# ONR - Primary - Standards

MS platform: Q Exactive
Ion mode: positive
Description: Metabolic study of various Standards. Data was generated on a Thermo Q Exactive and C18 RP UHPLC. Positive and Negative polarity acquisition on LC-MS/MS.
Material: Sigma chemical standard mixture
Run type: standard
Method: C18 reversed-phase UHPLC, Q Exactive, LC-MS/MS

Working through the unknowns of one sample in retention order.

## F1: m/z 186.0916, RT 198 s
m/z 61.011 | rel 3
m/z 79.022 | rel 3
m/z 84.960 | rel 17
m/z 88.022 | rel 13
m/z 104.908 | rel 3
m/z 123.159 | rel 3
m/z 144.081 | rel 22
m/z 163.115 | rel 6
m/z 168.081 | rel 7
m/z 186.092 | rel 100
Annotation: Tentative composition C12H12NO+. This ion alone may not settle the call.

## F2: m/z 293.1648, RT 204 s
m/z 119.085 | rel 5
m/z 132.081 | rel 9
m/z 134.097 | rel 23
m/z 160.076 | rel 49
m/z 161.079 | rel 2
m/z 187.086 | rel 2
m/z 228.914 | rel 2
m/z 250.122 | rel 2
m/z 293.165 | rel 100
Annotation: Tentative composition C19H21N2O+.
Annotated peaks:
  119.085 C9H11+ (loss of C10H10N2O)
  132.081 C9H10N+ (loss of C10H11NO)
  134.097 C9H12N+ (loss of C10H9NO)
  160.076 C10H10NO+ (loss of C9H11N)
  293.165 precursor

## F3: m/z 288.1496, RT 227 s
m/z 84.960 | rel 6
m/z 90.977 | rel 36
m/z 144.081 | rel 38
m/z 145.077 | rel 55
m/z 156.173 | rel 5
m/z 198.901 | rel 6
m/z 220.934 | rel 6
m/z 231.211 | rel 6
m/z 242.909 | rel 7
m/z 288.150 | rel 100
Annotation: Tentative composition C19H18N3+.
Annotated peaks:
  144.081 C10H10N+ (loss of C9H8N2)
  145.077 C9H9N2+ (loss of C10H9N)
  288.150 precursor

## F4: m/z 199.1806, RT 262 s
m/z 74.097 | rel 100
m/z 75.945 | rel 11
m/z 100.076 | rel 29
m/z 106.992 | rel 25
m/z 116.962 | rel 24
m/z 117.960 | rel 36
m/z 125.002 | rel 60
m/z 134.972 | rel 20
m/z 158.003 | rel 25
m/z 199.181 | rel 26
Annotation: Tentative composition C11H23N2O+. Some main peaks are unassigned, so the spectrum may be mixed.

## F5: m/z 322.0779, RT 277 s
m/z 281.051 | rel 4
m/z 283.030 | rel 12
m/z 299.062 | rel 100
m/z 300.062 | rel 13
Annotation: Likely siloxane background ion.

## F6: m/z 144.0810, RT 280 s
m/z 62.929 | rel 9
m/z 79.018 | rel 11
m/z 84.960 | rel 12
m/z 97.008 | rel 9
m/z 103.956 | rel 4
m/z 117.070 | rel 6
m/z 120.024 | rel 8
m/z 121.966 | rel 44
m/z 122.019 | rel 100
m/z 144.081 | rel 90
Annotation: Tentative composition C10H10N+. The call may need more than this one scan. Some main peaks are unassigned, so the spectrum may be mixed.

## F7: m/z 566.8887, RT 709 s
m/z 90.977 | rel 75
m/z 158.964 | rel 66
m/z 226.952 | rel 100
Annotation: Likely inorganic or metal-containing ion.
